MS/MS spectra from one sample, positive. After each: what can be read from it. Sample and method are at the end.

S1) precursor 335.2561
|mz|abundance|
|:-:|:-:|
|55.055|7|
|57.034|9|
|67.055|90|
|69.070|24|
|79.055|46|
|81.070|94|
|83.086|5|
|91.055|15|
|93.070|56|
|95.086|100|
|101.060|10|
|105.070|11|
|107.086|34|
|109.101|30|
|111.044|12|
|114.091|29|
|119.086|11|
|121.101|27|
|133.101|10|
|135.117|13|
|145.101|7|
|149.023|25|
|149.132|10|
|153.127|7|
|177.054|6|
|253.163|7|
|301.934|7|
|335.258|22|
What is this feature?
Tentatively the lipid MG 18:3 (C21H36O4, [M+H-H2O]+). Retention 526 s.
Peaks:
  335.258 C21H35O3+ (precursor)
  153.127 C10H17O+ loss of C11H18O2
  149.132 C11H17+ loss of C10H18O3
  145.101 C11H13+ loss of C10H22O3
  135.117 C10H15+
  133.101 C10H13+
  121.101 C9H13+
  119.086 C9H11+
  111.044 C6H7O2+
  109.101 C8H13+
  107.086 C8H11+
  105.070 C8H9+
  101.060 C5H9O2+
  95.086 C7H11+
  93.070 C7H9+
  91.055 C7H7+
  83.086 C6H11+
  81.070 C6H9+
  79.055 C6H7+
  69.070 C5H9+
  67.055 C5H7+
  57.034 C3H5O+
  55.055 C4H7+

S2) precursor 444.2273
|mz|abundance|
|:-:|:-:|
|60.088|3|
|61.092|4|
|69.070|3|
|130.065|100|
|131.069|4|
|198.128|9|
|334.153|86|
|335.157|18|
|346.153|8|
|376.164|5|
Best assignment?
[M+H]+ of C27H29N3O3; probably Puberulin, C=CC(C)(C)C12CC3C(=O)NC(Cc4ccccc4)C(=O)N3C1N(C(C)=O)c1ccccc12 or a near isomer. Retention 534 s.

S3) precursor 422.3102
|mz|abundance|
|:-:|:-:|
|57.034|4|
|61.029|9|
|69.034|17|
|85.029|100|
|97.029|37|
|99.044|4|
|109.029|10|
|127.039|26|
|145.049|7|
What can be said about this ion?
Best ion formula, uncertain: C21H44NO7+. Retention 580 s.
Peaks:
  145.049 C6H9O4+
  127.039 C6H7O3+
  109.029 C6H5O2+
  99.044 C5H7O2+
  97.029 C5H5O2+
  85.029 C4H5O2+
  69.034 C4H5O+
  61.029 C2H5O2+
Possible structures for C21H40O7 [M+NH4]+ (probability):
  CCCCCCCCCCCCCC(=O)OCC1OC(OC)C(O)C(O)C1O (0.22)
  CCCCCCCCCCCC(=O)OCC1OC(OCCC)C(O)C(O)C1O (0.10)
  CCCCCCCCCCCC(=O)OCC1OC(OC(C)C)C(O)C(O)C1O (0.08)
  CCCCCCCCCCCCCC(=O)OC1C(OC)OC(CO)C(O)C1O (0.06)
  CCCCCCCCCCCCCC(=O)OC1C(CO)OC(OC)C(O)C1O (0.05)
  other (0.49)

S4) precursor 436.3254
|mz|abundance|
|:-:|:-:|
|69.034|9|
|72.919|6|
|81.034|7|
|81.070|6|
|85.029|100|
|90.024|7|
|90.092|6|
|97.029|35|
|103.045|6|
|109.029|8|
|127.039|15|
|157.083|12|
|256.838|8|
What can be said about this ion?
C22H46NO7+; most likely C22H42O7 as [M+NH4]+. No structure assigned. Retention 601 s.
Peaks:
  127.039 C6H7O3+
  109.029 C6H5O2+
  97.029 C5H5O2+
  85.029 C4H5O2+
  81.070 C6H9+
  81.034 C5H5O+
  69.034 C4H5O+
Possible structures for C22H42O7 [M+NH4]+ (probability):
  CCCCCCCCCCCC(=O)OCC1OC(OCCCC)C(O)C(O)C1O (0.13)
  CCCCCCCCOC1OC(COC(=O)CCCCCCC)C(O)C(O)C1O (0.09)
  CCCCCCCCCCCCCC(=O)OCC1OC(OCC)C(O)C(O)C1O (0.09)
  CCCCCCCCCCCCCCCC(=O)OCC1OC(O)C(O)C(O)C1O (0.07)
  other (0.62)

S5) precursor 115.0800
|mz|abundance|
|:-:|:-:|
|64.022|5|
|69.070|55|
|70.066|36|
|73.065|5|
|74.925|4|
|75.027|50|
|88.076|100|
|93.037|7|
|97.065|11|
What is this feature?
Unassigned. Retention 602 s.

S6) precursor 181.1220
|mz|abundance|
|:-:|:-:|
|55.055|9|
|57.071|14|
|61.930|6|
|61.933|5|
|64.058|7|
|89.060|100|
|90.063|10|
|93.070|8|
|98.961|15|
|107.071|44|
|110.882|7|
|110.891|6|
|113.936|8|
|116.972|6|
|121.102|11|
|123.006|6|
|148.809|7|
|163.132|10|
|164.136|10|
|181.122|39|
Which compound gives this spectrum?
Mass differences fit C2H4O2 to 121.102. Low-mass fragments fit 121.102 C9H13+, 93.070 C7H9+, 89.060 C4H9O2+, 57.071 C4H9+, 55.055 C4H7+. Possible markers: 89.060 (polyethylene glycol unit). Retention 663 s.

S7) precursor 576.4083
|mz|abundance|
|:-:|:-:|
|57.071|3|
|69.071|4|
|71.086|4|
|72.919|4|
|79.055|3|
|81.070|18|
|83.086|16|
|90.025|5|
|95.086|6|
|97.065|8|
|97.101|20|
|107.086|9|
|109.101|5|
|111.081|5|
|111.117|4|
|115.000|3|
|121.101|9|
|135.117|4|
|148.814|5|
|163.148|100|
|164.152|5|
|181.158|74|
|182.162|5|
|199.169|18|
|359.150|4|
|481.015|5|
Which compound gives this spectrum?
Best ion formula, uncertain: C30H58NO9+. The call may need more than this one scan. Retention 681 s.
Peaks:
  199.169 C12H23O2+
  181.158 C12H21O+
  163.148 C12H19+
  121.101 C9H13+
  111.081 C7H11O+
  109.101 C8H13+
  107.086 C8H11+
  97.101 C7H13+
  97.065 C6H9O+
  95.086 C7H11+
  83.086 C6H11+
  81.070 C6H9+
  69.071 C5H9+

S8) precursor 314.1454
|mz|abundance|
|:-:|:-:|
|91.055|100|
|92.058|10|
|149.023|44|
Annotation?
[M+H]+ of C19H20O4; probably Benzyl butyl phthalate, CCCCOC(=O)c1ccccc1C(=O)OCc1ccccc1 or a near isomer. The selected precursor is its M+1 isotope peak. Retention 707 s.

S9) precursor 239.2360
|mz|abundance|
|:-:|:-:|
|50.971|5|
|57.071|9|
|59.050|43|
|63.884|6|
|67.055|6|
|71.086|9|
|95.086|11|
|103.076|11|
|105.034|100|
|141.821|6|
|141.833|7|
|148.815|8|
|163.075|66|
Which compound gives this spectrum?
Ion formula C16H31O+; adduct and structure open. Retention 744 s.

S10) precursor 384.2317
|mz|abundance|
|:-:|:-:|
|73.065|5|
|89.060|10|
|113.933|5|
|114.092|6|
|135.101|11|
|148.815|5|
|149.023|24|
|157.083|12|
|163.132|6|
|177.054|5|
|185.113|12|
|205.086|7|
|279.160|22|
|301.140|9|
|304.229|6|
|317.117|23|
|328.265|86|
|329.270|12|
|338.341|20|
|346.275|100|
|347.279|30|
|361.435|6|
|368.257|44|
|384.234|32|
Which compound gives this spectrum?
Low-mass fragments fit 163.132 C8H19O3+, 135.101 C6H15O3+, 114.092 C6H12NO+, 89.060 C4H9O2+. Retention 841 s.

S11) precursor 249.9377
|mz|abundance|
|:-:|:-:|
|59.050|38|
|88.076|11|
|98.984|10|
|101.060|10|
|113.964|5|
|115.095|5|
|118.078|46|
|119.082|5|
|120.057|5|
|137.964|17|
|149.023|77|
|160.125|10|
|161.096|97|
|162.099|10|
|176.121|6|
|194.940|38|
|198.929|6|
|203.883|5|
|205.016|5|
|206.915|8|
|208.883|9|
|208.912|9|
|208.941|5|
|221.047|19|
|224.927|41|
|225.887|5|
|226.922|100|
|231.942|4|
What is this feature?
Unassigned. Retention 897 s.

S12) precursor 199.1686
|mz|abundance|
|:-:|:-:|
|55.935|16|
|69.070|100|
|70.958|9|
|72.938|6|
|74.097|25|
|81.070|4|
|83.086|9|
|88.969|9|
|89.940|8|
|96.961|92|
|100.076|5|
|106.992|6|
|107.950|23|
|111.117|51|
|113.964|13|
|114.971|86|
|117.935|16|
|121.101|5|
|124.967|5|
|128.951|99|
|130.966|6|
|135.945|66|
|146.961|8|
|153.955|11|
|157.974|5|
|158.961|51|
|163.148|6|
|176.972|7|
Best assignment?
Best ion formula, uncertain: C12H23O2+. Some main peaks are unassigned, so the spectrum may be mixed. Retention 900 s.

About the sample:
Listed for the study as a whole: Bacteria, Fungi
Acquired on: Q Exactive Plus
Setting: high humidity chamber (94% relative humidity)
Material: building material coupon swab
Study: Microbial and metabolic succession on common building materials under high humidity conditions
